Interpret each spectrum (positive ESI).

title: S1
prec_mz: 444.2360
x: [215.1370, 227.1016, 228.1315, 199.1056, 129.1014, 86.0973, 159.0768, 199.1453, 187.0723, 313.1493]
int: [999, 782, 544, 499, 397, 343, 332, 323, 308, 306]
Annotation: Not annotated. RT = 2.7 min

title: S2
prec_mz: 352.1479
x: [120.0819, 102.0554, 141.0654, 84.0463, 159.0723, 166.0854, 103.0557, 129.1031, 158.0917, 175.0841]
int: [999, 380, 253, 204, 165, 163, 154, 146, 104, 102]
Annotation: The ion is C16H22N3O6+. RT = 2.7 min

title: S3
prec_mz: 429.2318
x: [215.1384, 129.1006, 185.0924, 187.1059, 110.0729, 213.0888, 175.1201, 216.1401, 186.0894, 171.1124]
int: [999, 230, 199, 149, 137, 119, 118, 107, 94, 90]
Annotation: Best ion formula, uncertain: C19H33N4O7+. Estimated probability 0.79. RT = 2.7 min.
Peak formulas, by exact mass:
  215.1384 C10H19N2O3+
  213.0888 C12H11N3O+•
  185.0924 C8H13N2O3+
  171.1124 C8H15N2O2+

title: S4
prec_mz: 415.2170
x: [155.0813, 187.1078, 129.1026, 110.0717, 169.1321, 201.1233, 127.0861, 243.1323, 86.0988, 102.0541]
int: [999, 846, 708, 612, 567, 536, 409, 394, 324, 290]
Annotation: Low-mass fragments fit 155.0813 C7H11N2O2+, 129.1026 C6H13N2O+, 102.0541 C4H8NO2+. RT = 2.7 min

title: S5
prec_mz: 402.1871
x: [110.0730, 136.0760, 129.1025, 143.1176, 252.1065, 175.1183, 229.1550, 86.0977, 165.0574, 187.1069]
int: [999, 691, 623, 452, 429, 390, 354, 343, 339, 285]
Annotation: Low-mass fragments fit 143.1176 C7H15N2O+, 136.0760 C8H10NO+, 129.1025 C6H13N2O+. RT = 2.7 min

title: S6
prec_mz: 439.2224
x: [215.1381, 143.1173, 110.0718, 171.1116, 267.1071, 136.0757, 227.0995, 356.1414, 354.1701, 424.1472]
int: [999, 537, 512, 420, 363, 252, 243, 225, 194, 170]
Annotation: Low-mass fragments fit 136.0757 C8H10NO+. RT = 2.7 min

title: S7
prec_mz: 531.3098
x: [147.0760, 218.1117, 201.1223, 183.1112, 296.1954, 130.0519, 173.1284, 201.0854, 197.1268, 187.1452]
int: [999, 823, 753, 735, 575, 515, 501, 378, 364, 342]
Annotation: Low-mass fragments fit 173.1284 C8H17N2O2+, 147.0760 C5H11N2O3+. RT = 2.7 min

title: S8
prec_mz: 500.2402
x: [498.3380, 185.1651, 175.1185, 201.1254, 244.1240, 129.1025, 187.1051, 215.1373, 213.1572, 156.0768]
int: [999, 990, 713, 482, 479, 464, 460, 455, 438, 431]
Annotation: Low-mass fragments fit 129.1025 C6H13N2O+. RT = 2.7 min

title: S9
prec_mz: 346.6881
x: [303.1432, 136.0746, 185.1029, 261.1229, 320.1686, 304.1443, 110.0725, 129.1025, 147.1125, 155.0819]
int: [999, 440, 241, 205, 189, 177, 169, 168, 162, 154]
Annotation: Low-mass fragments fit 129.1025 C6H13N2O+. RT = 2.8 min

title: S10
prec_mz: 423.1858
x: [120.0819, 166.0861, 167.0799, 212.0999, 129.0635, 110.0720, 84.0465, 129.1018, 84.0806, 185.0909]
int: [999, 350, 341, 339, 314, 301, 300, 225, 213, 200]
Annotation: Best ion formula, uncertain: C19H27N4O7+. This spectrum alone may not be enough to confirm it. Estimated probability 0.64. RT = 2.8 min.
Possible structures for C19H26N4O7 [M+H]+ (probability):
  Glu-Gln-Phe, NC(=O)CCC(NC(=O)C(N)CCC(=O)O)C(=O)NC(Cc1ccccc1)C(=O)O (8%)
  Gln-Glu-Phe, NC(=O)CCC(N)C(=O)NC(CCC(=O)O)C(=O)NC(Cc1ccccc1)C(=O)O (5%)
  not listed (87%)
Peak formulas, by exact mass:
  185.0909 C8H13N2O3+
  166.0861 C9H12NO2+
  129.1018 C6H13N2O+
  110.0720 C5H8N3+
  84.0806 C5H10N+

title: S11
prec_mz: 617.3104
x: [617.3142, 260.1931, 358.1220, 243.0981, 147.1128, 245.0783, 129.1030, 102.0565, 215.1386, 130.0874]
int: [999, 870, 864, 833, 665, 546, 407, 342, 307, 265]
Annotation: Ion C26H45N6O11+, likely [M+H]+ of C26H44N6O11; structure open. Estimated probability 0.85. RT = 2.8 min.
Peak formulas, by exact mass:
  245.0783 C10H9N6O2+
  215.1386 C10H19N2O3+
  147.1128 C6H15N2O2+
  129.1030 C6H13N2O+

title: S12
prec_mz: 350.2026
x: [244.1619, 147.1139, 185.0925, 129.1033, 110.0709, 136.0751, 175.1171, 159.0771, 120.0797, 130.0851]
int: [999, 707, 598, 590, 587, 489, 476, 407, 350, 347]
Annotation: Best ion formula, uncertain: C16H29N3NaO4+. This spectrum alone may not be enough to confirm it. Estimated probability 0.55. RT = 2.8 min.
Peak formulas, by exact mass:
  244.1619 C9H23N3NaO3+
  136.0751 C8H10NO+
  130.0851 C6H12NO2+
  120.0797 C8H10N+
  110.0709 C5H8N3+

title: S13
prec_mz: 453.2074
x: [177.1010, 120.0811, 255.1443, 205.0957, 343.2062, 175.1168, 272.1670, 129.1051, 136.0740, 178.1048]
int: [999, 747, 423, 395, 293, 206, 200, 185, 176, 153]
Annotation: Precursor loses C12H20O10 to 129.1051. Low-mass fragments fit 120.0811 C8H10N+. RT = 2.8 min

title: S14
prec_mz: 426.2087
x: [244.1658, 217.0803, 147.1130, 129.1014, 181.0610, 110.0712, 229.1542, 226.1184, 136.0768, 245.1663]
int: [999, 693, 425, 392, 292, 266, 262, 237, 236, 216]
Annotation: Low-mass fragments fit 147.1130 C6H15N2O2+, 110.0712 C5H8N3+. RT = 2.8 min

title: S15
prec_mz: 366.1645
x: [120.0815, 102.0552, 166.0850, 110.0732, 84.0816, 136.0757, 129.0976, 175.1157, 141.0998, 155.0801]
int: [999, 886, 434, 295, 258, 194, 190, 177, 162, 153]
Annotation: Ion C17H24N3O6+, likely [M+H]+ of C17H23N3O6; structure open. This scan alone may not settle the call. Estimated probability 0.81. RT = 2.8 min.
Possible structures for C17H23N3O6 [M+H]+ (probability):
  Glu-Ala-Phe, CC(NC(=O)C(N)CCC(=O)O)C(=O)NC(Cc1ccccc1)C(=O)O (29%)
  Ala-Glu-Phe, CC(N)C(=O)NC(CCC(=O)O)C(=O)NC(Cc1ccccc1)C(=O)O (10%)
  Glu-Phe-Ala, CC(NC(=O)C(Cc1ccccc1)NC(=O)C(N)CCC(=O)O)C(=O)O (6%)
  Phe-Glu-Ala, CC(NC(=O)C(CCC(=O)O)NC(=O)C(N)Cc1ccccc1)C(=O)O (6%)
  not listed (49%)
Peak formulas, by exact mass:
  136.0757 C8H10NO+
  120.0815 C8H10N+
  102.0552 C4H8NO2+
  84.0816 C5H10N+

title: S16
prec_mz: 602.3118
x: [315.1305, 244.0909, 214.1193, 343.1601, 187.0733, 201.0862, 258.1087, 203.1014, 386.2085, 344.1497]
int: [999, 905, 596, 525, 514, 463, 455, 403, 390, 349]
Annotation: Ion C25H44N7O10+, likely [M+H]+ of C25H43N7O10; structure open. This scan alone may not settle the call. Estimated probability 0.85. RT = 2.8 min.
Peak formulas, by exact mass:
  315.1305 C12H19N4O6+
  214.1193 C9H16N3O3+
  201.0862 C8H13N2O4+
  187.0733 C8H7N6+

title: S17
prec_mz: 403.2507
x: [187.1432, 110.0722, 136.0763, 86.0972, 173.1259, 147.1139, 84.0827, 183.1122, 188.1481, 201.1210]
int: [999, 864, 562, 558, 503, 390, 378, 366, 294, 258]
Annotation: Low-mass fragments fit 136.0763 C8H10NO+. RT = 2.9 min

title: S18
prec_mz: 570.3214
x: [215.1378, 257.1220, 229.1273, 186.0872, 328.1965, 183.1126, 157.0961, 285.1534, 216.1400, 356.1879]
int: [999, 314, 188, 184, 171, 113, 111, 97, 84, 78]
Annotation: Ion C25H44N7O8+, likely [M+H]+ of C25H43N7O8; structure open. Estimated probability 0.73. RT = 2.9 min.
Peak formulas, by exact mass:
  356.1879 C10H26N7O7+
  285.1534 C11H25O8+
  257.1220 C9H21O8+
  229.1273 C7H15N7O2+•
  215.1378 C10H19N2O3+
  186.0872 C7H12N3O3+
  183.1126 C9H15N2O2+
  157.0961 C7H13N2O2+

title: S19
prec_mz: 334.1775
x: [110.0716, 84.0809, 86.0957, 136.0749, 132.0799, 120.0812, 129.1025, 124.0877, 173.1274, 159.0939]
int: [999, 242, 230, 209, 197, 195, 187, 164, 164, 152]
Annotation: Ion C14H28N3O4S+, likely [M+H]+ of C14H27N3O4S; structure open. This scan alone may not settle the call. Estimated probability 0.91. RT = 2.9 min.
Peak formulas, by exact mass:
  173.1274 C8H17N2O2+
  159.0939 C7H15N2S+
  136.0749 C8H10NO+
  132.0799 C9H10N+
  129.1025 C6H13N2O+
  124.0877 C6H10N3+
  120.0812 C8H10N+
  110.0716 C5H8N3+
  86.0957 C5H12N+
  84.0809 C5H10N+

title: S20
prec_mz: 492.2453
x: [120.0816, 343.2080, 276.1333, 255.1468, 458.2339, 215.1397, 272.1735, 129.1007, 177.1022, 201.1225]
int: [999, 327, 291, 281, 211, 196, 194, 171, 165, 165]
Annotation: Unknown. RT = 2.9 min

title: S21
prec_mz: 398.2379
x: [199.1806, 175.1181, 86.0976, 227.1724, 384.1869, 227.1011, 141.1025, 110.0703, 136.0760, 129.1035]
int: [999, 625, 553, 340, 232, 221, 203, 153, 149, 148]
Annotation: Low-mass fragments fit 141.1025 C7H13N2O+, 136.0760 C8H10NO+. RT = 2.9 min

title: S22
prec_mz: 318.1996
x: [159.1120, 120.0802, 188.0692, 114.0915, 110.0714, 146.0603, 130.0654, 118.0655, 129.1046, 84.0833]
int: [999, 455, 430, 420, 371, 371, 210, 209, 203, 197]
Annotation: Best ion formula, uncertain: C14H28N3O5+. This spectrum alone may not be enough to confirm it. Estimated probability 0.66. RT = 2.9 min.
Peak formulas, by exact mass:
  159.1120 C7H15N2O2+
  146.0603 C9H8NO+
  130.0654 C9H8N+
  120.0802 C8H10N+
  118.0655 C8H8N+
  114.0915 C6H12NO+
  110.0714 C5H8N3+

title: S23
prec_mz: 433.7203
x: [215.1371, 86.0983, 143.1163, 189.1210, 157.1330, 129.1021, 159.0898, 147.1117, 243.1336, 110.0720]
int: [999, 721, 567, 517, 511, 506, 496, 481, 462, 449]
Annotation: Low-mass fragments fit 129.1021 C6H13N2O+. RT = 2.9 min

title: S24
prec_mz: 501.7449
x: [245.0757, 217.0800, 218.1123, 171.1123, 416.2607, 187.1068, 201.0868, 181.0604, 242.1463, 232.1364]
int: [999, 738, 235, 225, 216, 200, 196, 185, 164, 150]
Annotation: Unassigned. RT = 2.9 min

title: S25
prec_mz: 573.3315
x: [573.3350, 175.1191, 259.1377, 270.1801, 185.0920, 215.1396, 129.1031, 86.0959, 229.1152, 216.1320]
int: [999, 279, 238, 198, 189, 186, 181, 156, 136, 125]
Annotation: Low-mass fragments fit 86.0959 C5H12N+. RT = 2.9 min

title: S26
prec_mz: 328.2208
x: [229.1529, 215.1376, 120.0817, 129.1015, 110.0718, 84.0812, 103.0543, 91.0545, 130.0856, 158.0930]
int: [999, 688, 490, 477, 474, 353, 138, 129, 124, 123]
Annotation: Low-mass fragments fit 103.0543 C8H7+, 91.0545 C7H7+, 84.0812 C5H10N+. RT = 2.9 min

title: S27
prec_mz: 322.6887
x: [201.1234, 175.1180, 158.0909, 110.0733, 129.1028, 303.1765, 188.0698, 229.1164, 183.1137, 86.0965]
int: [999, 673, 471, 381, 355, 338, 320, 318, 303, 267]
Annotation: Low-mass fragments fit 86.0965 C5H12N+. RT = 2.9 min

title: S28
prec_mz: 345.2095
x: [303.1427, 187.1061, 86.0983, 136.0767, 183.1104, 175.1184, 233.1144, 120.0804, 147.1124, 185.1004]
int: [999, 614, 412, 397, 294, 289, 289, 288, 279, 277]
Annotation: Low-mass fragments fit 147.1124 C6H15N2O2+, 120.0804 C8H10N+. RT = 2.9 min

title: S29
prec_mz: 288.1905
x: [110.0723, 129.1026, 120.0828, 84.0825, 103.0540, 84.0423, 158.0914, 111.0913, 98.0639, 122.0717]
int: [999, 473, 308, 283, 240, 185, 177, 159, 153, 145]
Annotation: Ion C13H26N3O4+, likely [M+H]+ of C13H25N3O4; structure open. This scan alone may not settle the call. Estimated probability 0.75. RT = 3.0 min.
Possible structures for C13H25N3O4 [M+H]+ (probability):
  Gly-Ile-Val, CCC(C)C(NC(=O)CN)C(=O)NC(C(=O)O)C(C)C (5%)
  Gly-Val-Leu, CC(C)CC(NC(=O)C(NC(=O)CN)C(C)C)C(=O)O (5%)
  Gly-Val-Ile, CCC(C)C(NC(=O)C(NC(=O)CN)C(C)C)C(=O)O (4%)
  not listed (86%)
Peak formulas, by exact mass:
  158.0914 C6H12N3O2+
  129.1026 C6H13N2O+
  122.0717 C6H8N3+
  111.0913 C6H11N2+
  103.0540 C8H7+

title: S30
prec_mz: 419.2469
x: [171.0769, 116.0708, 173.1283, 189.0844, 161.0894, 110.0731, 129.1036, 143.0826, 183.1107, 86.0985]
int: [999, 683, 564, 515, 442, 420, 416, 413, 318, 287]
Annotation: Best ion formula, uncertain: C18H35N4O7+. RT = 3.0 min

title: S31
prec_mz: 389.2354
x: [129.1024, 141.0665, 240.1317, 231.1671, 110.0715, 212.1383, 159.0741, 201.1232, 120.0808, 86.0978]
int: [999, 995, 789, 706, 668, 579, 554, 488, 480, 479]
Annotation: Low-mass fragments fit 129.1024 C6H13N2O+, 120.0808 C8H10N+. RT = 3.0 min

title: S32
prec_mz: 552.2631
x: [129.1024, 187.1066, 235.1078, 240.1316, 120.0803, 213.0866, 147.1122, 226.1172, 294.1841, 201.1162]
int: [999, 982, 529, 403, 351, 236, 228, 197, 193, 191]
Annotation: Low-mass fragments fit 147.1122 C6H15N2O2+, 129.1024 C6H13N2O+, 120.0803 C8H10N+. RT = 3.0 min

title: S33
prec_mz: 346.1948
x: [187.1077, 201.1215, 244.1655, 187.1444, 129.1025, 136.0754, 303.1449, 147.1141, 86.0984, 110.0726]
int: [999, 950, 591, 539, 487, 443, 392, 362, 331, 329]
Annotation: Tentatively Leu-Asp-Val, CC(C)CC(N)C(=O)NC(CC(=O)O)C(=O)NC(C(=O)O)C(C)C or a related isomer (C15H27N3O6, [M+H]+). Estimated probability 0.51. RT = 3.0 min.
Peak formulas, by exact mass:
  244.1655 C11H22N3O3+
  187.1444 C9H19N2O2+
  187.1077 C8H15N2O3+
  136.0754 C8H10NO+
  129.1025 C6H13N2O+

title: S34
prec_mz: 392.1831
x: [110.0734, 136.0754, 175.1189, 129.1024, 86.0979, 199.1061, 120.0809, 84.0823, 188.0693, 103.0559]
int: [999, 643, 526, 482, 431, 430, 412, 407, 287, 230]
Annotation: Low-mass fragments fit 136.0754 C8H10NO+, 129.1024 C6H13N2O+, 120.0809 C8H10N+. RT = 3.0 min

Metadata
Species: Mus musculus
Acquired on: maXis 4G
Preparation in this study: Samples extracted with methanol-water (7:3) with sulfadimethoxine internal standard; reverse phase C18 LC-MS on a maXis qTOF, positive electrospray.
Material: jejunum
Treatment: vehicle
Extract: methanol-water (7:3)
Title: Bile acids gavage experiment
Tags: bile acids, mice
